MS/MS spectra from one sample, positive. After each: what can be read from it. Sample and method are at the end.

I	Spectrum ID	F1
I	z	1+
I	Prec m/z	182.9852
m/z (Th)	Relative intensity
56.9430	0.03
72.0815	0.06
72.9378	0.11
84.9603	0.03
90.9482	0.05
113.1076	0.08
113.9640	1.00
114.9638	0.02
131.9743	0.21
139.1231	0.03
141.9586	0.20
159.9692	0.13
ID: Likely inorganic or metal-containing ion. Confidence 0.80. tR 3.8 min.

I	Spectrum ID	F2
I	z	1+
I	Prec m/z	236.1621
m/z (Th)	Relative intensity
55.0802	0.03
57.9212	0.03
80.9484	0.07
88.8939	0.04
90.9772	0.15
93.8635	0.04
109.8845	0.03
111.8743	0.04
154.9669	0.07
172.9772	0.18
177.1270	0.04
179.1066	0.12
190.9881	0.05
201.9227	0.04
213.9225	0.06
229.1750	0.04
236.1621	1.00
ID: Likely inorganic or metal-containing ion. This scan alone may not settle the call. Confidence 0.78. tR 3.8 min.

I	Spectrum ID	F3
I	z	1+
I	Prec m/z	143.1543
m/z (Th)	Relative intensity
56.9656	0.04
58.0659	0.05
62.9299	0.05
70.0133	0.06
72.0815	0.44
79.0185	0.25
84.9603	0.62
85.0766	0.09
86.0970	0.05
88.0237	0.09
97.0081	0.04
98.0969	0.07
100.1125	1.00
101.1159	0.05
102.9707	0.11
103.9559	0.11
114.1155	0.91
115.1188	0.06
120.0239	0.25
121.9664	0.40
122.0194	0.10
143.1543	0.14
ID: Ion C8H19N2+, likely [M+H]+ of C8H18N2; structure open. Confidence 0.74. tR 3.8 min.
Peak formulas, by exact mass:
143.1543 C8H19N2+ precursor
100.1125 C6H14N+ (loss of C2H5N)
98.0969 C6H12N+ (loss of C2H7N)
86.0970 C5H12N+ (loss of C3H7N)
85.0766 C4H9N2+ (loss of C4H10)
72.0815 C4H10N+ (loss of C4H9N)
58.0659 C3H8N+ (loss of C5H11N)

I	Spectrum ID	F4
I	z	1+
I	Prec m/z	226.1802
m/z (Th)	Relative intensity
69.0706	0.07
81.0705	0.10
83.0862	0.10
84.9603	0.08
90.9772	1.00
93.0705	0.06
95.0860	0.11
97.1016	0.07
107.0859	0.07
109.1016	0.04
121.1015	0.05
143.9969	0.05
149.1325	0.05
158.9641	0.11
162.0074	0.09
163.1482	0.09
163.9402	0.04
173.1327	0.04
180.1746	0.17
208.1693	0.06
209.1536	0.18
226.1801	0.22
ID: Best ion formula, uncertain: C13H24NO2+. Much of the strong signal is not assigned to this ion. tR 3.8 min.

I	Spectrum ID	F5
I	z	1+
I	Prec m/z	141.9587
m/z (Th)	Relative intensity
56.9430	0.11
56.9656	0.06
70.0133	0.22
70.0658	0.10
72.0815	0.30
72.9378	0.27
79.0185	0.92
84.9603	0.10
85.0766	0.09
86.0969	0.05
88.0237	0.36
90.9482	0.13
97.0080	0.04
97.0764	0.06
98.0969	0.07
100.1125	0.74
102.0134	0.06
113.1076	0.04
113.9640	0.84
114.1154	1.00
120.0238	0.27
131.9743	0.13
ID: Likely iron adduct ion: FeC3H4NO2+. This scan alone may not settle the call. Confidence 0.95. tR 3.8 min.

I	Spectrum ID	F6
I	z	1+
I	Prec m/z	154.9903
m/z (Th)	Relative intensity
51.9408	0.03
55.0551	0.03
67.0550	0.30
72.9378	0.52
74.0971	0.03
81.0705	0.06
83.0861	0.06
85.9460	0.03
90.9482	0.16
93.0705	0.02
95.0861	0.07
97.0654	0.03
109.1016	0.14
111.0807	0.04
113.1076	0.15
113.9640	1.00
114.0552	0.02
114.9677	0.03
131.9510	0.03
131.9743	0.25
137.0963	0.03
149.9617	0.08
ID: Likely iron adduct ion: FeC4H7N2O+. Confidence 0.94. tR 3.8 min.

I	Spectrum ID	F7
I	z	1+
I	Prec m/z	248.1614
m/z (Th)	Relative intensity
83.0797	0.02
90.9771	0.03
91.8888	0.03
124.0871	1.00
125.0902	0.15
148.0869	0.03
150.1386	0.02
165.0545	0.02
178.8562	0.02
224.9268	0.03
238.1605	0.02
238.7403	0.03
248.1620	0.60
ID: Best ion formula, uncertain: C13H23NNaO2+. This ion alone may not settle the call. Confidence 0.63. tR 3.9 min.

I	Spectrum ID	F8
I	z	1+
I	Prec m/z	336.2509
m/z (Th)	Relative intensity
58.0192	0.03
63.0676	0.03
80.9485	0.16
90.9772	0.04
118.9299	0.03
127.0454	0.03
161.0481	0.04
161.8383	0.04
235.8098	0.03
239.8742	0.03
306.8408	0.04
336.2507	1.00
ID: The ion is C18H35NNaO3+. This ion alone may not settle the call. tR 4.0 min.

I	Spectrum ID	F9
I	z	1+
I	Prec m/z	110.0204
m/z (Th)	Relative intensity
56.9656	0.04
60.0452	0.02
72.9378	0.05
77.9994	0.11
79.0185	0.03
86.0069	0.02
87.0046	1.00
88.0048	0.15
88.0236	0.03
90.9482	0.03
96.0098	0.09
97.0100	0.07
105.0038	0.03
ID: Likely magnesium adduct ion: MgC2H4N3O+. This scan alone may not settle the call. Confidence 0.89. tR 4.0 min.

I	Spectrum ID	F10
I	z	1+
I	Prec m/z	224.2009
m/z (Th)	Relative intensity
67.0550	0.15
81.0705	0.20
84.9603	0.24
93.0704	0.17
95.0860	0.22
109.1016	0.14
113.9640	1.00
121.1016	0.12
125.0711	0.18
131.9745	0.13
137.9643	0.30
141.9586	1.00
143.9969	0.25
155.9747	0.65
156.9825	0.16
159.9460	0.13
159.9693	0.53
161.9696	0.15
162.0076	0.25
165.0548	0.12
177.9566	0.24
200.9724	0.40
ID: The ion is C14H26NO+. Much of the strong signal is not assigned to this ion. tR 4.0 min.

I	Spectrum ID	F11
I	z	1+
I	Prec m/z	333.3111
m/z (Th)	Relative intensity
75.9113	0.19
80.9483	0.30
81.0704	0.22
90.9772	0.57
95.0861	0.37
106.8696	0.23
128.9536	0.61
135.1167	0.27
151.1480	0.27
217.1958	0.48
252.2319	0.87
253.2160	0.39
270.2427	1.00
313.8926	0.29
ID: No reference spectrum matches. No confident formula. By mass alone: 95.0861 C7H11+, 81.0704 C6H9+. tR 4.0 min.

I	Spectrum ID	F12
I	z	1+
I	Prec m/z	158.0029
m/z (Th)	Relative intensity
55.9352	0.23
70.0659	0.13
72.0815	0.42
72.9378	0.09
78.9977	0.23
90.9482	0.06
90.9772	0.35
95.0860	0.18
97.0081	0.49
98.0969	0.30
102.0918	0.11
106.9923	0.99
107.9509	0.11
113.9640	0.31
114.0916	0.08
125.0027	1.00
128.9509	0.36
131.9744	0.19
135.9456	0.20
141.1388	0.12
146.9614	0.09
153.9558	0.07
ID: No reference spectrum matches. No confident formula. tR 4.0 min.

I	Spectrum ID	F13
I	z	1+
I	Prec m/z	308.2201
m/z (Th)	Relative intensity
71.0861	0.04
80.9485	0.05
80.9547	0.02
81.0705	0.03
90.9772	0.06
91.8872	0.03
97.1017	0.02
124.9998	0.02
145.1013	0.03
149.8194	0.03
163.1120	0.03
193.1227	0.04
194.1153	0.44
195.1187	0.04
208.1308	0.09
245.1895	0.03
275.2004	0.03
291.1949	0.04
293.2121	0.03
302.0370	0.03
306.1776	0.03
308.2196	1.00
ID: Best ion formula, uncertain: C16H31NNaO3+. This scan alone may not settle the call. Confidence 0.73. tR 4.0 min.
Possible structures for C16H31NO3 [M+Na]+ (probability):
Gly-C14:0, CCCCCCCCCCCCCC(=O)NCC(=O)O (0.11)
something else (0.89)
Peak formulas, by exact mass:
308.2196 C16H31NNaO3+ precursor
208.1308 C10H19NNaO2+ (loss of C6H12O)
194.1153 C9H17NNaO2+ (loss of C7H14O)
163.1120 C11H15O+ (loss of C5H16NNaO2)
145.1013 C11H13+ (loss of C5H18NNaO3)
97.1017 C7H13+
81.0705 C6H9+
71.0861 C5H11+

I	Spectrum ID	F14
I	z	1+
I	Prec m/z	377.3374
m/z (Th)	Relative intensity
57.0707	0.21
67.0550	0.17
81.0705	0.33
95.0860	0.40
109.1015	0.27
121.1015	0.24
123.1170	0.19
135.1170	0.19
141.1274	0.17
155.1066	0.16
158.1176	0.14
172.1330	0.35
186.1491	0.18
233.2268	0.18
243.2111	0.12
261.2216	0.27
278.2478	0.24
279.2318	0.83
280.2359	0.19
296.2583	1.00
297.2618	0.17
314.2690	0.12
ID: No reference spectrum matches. No confident formula. By mass alone: 158.1176 C8H16NO2+, 155.1066 C9H15O2+, 141.1274 C9H17O+, 135.1170 C10H15+, 123.1170 C9H15+, 121.1015 C9H13+, 109.1015 C8H13+, 95.0860 C7H11+, 81.0705 C6H9+. tR 4.1 min.

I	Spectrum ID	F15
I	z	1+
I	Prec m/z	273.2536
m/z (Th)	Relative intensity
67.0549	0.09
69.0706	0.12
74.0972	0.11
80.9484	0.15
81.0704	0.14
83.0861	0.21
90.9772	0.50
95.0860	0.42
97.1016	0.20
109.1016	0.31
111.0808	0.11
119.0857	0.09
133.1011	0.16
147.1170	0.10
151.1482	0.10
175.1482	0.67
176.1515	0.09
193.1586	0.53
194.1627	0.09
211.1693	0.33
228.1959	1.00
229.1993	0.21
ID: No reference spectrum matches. No confident formula. Precursor loses C2H7N to 228.1959. By mass alone: 151.1482 C11H19+, 97.1016 C7H13+, 83.0861 C6H11+, 67.0549 C5H7+. tR 4.1 min.

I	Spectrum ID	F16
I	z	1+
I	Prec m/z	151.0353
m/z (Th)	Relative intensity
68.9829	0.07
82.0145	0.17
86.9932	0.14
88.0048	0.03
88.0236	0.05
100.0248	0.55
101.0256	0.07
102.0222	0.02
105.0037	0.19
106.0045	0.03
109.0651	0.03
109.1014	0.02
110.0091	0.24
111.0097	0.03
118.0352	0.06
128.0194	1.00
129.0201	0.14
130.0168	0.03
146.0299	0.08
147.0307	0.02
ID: Likely magnesium adduct ion: MgC5H7N2O2+. Confidence 0.79. tR 4.1 min.

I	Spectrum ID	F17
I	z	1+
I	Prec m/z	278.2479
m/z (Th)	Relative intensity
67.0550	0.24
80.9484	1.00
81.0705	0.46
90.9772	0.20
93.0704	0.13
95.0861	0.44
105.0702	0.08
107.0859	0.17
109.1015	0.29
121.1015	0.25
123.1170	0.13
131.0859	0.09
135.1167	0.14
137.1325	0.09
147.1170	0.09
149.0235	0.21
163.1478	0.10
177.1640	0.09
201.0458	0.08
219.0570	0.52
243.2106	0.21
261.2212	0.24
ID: Best ion formula, uncertain: C18H32NO+. Confidence 0.64. tR 4.1 min.
Peak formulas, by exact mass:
261.2212 C18H29O+ (loss of NH3)
243.2106 C18H27+ (loss of H2O + NH3)
177.1640 C13H21+ (loss of C5H11NO)
163.1478 C12H19+ (loss of C6H13NO)
147.1170 C11H15+ (loss of C7H17NO)
137.1325 C10H17+ (loss of C8H15NO)
135.1167 C10H15+ (loss of C8H17NO)
131.0859 C10H11+ (loss of C8H21NO)
123.1170 C9H15+ (loss of C9H17NO)
121.1015 C9H13+ (loss of C9H19NO)
109.1015 C8H13+ (loss of C10H19NO)
107.0859 C8H11+ (loss of C10H21NO)
105.0702 C8H9+ (loss of C10H23NO)
95.0861 C7H11+ (loss of C11H21NO)
93.0704 C7H9+ (loss of C11H23NO)
81.0705 C6H9+ (loss of C12H23NO)
67.0550 C5H7+

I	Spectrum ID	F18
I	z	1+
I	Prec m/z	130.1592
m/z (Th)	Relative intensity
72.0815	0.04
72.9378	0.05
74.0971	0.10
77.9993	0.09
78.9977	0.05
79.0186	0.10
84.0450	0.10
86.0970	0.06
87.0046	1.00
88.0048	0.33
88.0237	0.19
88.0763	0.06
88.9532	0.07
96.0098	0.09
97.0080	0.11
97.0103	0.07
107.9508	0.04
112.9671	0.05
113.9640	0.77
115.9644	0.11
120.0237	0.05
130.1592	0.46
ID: The ion is C8H20N+. This scan alone may not settle the call. Much of the strong signal is not assigned to this ion. tR 4.1 min.

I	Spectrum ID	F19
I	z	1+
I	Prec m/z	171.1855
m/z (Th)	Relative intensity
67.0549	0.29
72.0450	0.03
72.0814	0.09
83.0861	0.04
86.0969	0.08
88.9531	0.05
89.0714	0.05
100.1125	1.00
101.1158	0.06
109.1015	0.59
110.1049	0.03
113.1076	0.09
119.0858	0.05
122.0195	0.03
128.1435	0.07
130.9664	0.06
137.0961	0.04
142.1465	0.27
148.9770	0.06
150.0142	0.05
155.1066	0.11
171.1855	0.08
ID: Ion C10H23N2+, likely [M+H]+ of C10H22N2; structure open. Confidence 0.84. tR 4.1 min.
Peak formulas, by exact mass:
171.1855 C10H23N2+ precursor
128.1435 C8H18N+ (loss of C2H5N)
113.1076 C6H13N2+ (loss of C4H10)
100.1125 C6H14N+ (loss of C4H9N)
86.0969 C5H12N+ (loss of C5H11N)
83.0861 C6H11+ (loss of C4H12N2)
72.0814 C4H10N+ (loss of C6H13N)
67.0549 C5H7+ (loss of C5H16N2)

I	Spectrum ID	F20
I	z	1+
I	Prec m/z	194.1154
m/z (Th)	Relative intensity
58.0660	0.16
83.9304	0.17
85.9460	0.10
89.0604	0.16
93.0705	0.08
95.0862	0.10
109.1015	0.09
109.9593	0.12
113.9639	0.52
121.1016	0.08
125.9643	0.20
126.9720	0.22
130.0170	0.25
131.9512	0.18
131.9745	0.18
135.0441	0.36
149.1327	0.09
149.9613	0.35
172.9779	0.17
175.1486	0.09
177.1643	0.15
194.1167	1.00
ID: Likely inorganic or metal-containing ion. This scan alone may not settle the call. Confidence 0.78. tR 4.1 min.

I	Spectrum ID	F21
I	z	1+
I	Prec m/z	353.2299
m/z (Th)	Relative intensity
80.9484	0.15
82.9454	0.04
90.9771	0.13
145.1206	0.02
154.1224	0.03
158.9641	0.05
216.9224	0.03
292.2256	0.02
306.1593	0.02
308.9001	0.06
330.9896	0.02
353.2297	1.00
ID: The ion is C18H34NaO5+. This ion alone may not settle the call. tR 4.1 min.

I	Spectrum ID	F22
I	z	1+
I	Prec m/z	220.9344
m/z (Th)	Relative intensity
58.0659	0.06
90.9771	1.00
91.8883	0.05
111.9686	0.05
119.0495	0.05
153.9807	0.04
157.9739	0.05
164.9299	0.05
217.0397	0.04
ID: Likely inorganic or metal-containing ion. Confidence 0.80. tR 4.2 min.

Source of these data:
MS platform: Q Exactive
Study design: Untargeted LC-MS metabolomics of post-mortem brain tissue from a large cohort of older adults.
Sample metadata: run type: blank
Study: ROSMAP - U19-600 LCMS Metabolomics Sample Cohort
Tags: brain
